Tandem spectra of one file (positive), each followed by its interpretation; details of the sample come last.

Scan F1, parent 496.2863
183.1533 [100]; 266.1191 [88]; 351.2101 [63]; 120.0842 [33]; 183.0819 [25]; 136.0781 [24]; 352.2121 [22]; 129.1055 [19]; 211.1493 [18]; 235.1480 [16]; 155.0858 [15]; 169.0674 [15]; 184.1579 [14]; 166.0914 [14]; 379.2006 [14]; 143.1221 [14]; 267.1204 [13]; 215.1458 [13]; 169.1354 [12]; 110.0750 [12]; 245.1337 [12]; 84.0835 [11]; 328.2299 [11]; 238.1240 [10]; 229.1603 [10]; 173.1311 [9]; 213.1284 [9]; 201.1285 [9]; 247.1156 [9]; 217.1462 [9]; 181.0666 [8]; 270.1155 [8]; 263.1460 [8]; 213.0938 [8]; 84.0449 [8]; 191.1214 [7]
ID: By mass alone: 169.1354 C9H17N2O+. No formula scored well. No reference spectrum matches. Retention time: 201 s.

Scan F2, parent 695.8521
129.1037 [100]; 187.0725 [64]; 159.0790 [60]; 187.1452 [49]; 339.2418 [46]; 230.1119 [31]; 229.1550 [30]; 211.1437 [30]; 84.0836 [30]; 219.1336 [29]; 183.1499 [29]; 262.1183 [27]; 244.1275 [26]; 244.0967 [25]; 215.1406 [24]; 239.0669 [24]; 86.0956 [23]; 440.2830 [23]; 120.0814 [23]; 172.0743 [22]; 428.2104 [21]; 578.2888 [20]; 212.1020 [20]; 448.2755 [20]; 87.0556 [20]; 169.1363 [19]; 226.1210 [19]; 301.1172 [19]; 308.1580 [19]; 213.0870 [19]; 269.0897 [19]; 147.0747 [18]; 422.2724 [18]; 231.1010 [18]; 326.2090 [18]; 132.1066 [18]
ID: By mass alone: 147.0747 C5H11N2O3+, 87.0556 C3H7N2O+, 86.0956 C5H12N+. No formula scored well. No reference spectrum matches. Retention time: 215 s.

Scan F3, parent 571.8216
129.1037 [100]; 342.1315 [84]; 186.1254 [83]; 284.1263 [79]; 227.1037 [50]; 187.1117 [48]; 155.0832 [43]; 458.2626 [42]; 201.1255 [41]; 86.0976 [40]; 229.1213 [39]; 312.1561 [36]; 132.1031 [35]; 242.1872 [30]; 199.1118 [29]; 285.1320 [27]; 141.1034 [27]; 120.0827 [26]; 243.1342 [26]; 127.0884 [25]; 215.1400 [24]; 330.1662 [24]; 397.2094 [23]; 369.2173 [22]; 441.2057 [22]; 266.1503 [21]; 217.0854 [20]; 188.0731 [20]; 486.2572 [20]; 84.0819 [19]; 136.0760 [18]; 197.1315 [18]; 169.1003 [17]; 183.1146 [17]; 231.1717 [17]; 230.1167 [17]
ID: By mass alone: 127.0884 C6H11N2O+, 86.0976 C5H12N+, 84.0819 C5H10N+. No formula scored well. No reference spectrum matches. Retention time: 216 s.

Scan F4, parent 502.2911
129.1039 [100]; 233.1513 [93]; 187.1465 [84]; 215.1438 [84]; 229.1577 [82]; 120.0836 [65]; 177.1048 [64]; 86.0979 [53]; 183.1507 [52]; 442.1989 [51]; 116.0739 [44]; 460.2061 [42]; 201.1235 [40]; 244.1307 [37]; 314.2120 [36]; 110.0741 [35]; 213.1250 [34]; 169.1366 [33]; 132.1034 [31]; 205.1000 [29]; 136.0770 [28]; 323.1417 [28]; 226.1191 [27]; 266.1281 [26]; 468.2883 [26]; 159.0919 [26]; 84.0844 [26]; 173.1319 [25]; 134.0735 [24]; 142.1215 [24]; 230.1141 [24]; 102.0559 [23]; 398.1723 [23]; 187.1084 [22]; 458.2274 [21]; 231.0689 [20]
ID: By mass alone: 129.1039 C6H13N2O+, 102.0559 C4H8NO2+, 86.0979 C5H12N+. No formula scored well. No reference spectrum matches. Retention time: 218 s.

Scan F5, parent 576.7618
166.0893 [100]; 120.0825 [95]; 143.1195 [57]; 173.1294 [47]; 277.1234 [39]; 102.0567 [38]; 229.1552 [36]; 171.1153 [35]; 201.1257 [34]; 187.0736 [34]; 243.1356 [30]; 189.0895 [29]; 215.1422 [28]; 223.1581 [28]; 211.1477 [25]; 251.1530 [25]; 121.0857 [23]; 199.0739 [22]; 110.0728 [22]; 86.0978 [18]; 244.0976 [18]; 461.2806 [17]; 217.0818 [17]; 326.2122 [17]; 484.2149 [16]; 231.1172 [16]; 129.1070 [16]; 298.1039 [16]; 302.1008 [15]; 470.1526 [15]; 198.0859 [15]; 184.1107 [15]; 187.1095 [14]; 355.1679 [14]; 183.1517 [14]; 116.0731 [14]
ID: By mass alone: 102.0567 C4H8NO2+, 86.0978 C5H12N+. No formula scored well. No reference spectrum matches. Retention time: 219 s.

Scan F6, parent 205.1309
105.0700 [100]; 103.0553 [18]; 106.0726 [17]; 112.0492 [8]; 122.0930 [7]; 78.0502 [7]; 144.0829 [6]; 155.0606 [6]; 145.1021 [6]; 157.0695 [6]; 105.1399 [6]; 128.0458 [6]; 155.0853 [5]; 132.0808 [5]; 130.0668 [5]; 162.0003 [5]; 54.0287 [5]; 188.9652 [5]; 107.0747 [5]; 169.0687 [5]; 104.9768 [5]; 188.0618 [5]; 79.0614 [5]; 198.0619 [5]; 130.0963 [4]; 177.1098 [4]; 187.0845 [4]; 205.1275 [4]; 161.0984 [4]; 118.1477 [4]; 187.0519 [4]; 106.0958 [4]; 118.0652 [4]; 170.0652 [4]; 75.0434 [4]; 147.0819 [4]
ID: Best ion formula, uncertain: C12H17N2O+. A better scan would help confirm this. Retention time: 224 s.
Peak assignments: 103.0553 = C8H7+; 105.0700 = C8H9+; 118.0652 = C8H8N+; 130.0668 = C9H8N+; 132.0808 = C9H10N+; 145.1021 = C11H13+

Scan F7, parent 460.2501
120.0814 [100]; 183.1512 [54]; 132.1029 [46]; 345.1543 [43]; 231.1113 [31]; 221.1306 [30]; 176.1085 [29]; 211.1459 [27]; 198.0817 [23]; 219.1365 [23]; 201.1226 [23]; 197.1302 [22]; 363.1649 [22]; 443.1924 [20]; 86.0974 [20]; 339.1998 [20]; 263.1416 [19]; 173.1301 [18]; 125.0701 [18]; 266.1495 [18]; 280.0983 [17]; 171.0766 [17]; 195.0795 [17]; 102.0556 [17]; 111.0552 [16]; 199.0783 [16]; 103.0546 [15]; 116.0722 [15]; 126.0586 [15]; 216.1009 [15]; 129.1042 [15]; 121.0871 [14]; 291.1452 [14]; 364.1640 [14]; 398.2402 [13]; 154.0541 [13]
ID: By mass alone: 129.1042 C6H13N2O+, 116.0722 C5H10NO2+, 102.0556 C4H8NO2+, 86.0974 C5H12N+. No formula scored well. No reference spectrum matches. Retention time: 232 s.

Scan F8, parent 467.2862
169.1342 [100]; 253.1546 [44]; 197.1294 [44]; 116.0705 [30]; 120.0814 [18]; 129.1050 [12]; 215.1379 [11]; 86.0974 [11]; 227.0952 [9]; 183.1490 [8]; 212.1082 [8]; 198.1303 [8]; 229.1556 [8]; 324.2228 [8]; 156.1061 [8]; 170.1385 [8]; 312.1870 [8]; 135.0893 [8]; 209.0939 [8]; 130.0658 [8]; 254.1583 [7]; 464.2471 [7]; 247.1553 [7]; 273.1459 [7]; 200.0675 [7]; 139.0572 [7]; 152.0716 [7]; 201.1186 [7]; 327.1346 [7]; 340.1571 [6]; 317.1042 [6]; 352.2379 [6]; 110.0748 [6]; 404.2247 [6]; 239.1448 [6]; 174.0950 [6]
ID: By mass alone: 116.0705 C5H10NO2+, 86.0974 C5H12N+. No formula scored well. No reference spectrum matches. Retention time: 239 s.

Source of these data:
Source given for the study: environmental samples
Acquired on: maXis
Preparation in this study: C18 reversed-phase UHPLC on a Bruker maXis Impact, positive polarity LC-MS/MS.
Material: bacterial isolate
Setting: cave
Data set: Cave Bacteria Metabolic Profiling
Tags: Cave Bacteria
MassIVE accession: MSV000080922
